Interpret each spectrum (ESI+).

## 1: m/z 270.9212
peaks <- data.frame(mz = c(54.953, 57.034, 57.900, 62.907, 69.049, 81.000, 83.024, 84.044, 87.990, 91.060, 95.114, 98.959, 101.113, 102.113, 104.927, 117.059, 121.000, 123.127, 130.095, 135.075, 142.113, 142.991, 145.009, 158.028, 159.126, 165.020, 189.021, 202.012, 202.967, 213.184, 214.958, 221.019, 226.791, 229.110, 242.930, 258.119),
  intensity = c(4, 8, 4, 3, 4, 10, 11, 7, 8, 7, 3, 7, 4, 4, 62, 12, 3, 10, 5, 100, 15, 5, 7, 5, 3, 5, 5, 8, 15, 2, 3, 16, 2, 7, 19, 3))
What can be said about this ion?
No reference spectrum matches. Formula: undetermined. It comes off at 5.9 min.

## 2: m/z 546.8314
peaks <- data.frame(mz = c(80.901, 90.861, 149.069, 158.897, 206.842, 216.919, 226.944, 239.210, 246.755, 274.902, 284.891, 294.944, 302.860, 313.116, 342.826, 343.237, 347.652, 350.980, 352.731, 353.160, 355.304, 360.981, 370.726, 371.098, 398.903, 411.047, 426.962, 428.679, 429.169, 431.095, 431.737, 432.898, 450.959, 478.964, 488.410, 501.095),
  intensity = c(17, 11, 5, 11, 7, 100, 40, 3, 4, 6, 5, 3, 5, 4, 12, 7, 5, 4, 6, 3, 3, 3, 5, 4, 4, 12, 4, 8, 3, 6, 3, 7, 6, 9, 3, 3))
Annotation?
Reads as inorganic or metal-containing ion. It comes off at 5.7 min.

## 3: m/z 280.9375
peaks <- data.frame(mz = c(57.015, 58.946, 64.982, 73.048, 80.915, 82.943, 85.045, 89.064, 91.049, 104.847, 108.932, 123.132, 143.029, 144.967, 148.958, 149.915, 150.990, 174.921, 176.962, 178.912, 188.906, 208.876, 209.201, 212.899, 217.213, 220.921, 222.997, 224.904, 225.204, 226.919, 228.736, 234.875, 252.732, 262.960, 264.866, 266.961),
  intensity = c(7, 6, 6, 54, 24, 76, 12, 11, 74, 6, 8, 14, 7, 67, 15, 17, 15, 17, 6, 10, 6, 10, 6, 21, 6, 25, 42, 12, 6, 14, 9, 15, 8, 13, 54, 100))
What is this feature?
Reads as inorganic or metal-containing ion. It comes off at 5.8 min.

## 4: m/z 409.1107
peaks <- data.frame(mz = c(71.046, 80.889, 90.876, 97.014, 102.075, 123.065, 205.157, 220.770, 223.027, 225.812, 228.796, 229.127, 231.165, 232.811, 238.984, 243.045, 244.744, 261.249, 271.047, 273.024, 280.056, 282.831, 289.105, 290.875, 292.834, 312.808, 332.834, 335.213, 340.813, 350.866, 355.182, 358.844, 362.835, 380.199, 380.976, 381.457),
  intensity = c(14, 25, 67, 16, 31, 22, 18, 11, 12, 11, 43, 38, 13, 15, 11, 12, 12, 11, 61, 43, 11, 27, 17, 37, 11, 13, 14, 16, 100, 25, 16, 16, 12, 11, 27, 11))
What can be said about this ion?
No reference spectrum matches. Formula: undetermined. It comes off at 5.7 min.

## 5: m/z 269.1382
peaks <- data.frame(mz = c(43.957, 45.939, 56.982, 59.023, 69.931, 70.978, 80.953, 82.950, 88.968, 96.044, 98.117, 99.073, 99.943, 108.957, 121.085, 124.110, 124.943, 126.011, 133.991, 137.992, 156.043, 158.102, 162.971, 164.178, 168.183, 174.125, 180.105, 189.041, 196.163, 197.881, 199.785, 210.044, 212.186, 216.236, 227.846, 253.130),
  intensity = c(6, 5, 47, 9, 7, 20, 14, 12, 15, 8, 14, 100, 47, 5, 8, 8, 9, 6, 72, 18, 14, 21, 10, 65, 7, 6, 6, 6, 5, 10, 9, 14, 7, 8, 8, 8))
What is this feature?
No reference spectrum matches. Formula: undetermined. It comes off at 5.8 min.

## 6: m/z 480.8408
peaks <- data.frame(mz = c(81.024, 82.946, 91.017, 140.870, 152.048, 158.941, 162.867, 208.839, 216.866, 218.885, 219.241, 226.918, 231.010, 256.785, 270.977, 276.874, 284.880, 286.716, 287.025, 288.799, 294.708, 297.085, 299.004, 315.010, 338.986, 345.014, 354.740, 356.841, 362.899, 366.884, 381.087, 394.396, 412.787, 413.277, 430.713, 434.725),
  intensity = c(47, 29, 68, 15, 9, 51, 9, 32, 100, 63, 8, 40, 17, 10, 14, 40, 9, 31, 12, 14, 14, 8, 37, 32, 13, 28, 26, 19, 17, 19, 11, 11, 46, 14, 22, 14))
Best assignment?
Reads as inorganic or metal-containing ion. It comes off at 5.7 min.

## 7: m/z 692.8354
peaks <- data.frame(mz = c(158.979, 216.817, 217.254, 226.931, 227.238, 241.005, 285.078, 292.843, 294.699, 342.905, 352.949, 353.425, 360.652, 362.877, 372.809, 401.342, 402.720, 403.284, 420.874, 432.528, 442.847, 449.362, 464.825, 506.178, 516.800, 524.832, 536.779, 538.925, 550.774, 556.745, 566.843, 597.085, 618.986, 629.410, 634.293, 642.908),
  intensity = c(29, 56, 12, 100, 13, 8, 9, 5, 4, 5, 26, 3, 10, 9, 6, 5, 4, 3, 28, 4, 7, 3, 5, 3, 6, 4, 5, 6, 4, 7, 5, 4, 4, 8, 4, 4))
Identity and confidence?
Reads as inorganic or metal-containing ion. It comes off at 5.7 min.

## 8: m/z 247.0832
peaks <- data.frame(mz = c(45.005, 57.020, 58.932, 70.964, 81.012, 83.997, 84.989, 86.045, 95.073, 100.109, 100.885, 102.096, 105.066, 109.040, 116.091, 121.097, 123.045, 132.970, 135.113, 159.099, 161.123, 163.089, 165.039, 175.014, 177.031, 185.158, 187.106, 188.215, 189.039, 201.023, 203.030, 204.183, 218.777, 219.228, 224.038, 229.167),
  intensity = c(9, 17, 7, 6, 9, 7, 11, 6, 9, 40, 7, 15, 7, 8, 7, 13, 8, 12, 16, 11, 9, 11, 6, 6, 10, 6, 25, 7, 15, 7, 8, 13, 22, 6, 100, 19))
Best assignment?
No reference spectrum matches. Formula: undetermined. It comes off at 5.7 min.

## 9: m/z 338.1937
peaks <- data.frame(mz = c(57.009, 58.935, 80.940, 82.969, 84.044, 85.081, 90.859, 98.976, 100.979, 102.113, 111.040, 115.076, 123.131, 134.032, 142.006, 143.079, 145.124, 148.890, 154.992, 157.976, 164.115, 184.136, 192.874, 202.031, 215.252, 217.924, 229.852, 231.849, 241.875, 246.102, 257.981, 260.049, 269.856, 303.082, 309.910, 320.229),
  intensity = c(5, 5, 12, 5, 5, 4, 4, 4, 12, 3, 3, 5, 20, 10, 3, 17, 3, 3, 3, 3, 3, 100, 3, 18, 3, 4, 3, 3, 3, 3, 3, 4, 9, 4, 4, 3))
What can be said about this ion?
Composition C16H29NNaO5+; not identified further. This ion alone may not settle the call. Much of the strong signal is not assigned to this ion. It comes off at 5.9 min.

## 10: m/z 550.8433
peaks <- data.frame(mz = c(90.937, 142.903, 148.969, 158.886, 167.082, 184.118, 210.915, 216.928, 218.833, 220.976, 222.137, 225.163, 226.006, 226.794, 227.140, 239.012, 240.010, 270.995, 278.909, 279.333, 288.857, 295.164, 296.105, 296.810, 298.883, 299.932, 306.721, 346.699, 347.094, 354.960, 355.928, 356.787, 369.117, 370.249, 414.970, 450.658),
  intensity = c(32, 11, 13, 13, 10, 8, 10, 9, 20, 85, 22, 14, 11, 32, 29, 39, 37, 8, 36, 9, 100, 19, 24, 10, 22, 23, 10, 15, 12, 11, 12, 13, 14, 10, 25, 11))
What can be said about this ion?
Reads as inorganic or metal-containing ion. It comes off at 5.8 min.

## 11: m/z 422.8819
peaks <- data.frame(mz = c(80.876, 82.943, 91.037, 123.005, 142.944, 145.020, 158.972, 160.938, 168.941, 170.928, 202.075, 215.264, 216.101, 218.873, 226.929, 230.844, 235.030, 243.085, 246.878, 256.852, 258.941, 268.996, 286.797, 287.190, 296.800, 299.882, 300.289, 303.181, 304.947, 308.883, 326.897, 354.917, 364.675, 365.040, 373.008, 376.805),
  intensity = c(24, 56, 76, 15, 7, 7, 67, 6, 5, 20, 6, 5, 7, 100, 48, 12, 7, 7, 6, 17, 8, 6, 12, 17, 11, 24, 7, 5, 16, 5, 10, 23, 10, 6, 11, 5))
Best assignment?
Reads as inorganic or metal-containing ion. It comes off at 5.8 min.

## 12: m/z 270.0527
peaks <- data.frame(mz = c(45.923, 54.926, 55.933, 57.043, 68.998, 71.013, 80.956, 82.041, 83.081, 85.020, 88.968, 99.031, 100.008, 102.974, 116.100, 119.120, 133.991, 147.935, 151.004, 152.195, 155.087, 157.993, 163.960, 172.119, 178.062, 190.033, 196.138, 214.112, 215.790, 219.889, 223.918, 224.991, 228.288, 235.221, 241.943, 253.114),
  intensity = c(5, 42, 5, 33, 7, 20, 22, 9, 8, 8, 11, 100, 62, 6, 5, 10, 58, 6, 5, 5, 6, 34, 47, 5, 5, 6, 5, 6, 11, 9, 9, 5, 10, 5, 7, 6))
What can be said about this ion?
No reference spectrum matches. Formula: undetermined. It comes off at 5.8 min.

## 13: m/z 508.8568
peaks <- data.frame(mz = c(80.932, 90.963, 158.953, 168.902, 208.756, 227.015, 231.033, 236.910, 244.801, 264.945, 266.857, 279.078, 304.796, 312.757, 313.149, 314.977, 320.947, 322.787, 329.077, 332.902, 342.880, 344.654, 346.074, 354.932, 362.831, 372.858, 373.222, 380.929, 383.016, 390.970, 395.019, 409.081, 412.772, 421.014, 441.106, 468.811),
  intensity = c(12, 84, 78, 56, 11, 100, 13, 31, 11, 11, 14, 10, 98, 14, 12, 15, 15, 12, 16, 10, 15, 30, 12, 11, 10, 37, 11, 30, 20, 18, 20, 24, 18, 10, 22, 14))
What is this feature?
Reads as inorganic or metal-containing ion. It comes off at 5.8 min.

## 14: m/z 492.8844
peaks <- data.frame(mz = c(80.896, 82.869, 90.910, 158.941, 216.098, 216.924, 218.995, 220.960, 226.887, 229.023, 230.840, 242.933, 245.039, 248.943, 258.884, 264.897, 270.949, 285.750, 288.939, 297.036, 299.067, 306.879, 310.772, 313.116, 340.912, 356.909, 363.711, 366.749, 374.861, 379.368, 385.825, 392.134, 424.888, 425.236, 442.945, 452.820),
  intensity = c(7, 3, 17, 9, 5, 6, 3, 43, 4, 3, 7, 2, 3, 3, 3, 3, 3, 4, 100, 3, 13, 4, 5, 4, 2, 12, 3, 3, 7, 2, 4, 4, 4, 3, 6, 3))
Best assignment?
Reads as inorganic or metal-containing ion. It comes off at 5.9 min.

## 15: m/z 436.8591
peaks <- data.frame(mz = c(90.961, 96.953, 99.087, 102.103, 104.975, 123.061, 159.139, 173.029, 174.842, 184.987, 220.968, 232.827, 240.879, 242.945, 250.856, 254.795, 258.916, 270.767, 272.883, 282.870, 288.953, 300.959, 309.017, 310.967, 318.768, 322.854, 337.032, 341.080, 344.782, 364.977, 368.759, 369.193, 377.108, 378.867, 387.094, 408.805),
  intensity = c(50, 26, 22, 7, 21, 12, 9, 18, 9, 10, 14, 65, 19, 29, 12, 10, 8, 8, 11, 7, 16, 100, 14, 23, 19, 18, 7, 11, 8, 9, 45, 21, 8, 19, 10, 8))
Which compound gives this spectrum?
Reads as inorganic or metal-containing ion. It comes off at 5.8 min.

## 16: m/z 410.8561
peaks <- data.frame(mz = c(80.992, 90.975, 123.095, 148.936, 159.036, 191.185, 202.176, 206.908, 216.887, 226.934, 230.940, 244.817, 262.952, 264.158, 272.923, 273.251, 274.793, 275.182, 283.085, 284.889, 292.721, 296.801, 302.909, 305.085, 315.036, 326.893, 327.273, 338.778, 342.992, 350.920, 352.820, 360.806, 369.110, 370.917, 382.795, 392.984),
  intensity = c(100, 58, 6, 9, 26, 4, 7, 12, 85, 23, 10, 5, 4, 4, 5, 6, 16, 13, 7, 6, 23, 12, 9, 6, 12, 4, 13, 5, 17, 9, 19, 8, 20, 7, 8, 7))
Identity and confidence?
Reads as inorganic or metal-containing ion. It comes off at 5.6 min.

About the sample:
Organism or sample type: Homo sapiens
Mass spectrometer: Orbitrap Eclipse
Study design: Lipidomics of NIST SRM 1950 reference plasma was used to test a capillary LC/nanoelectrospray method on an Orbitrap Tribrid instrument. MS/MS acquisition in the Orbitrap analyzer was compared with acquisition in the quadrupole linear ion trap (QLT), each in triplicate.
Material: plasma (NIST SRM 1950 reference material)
Method: MS/MS in quadrupole linear ion trap
Dataset: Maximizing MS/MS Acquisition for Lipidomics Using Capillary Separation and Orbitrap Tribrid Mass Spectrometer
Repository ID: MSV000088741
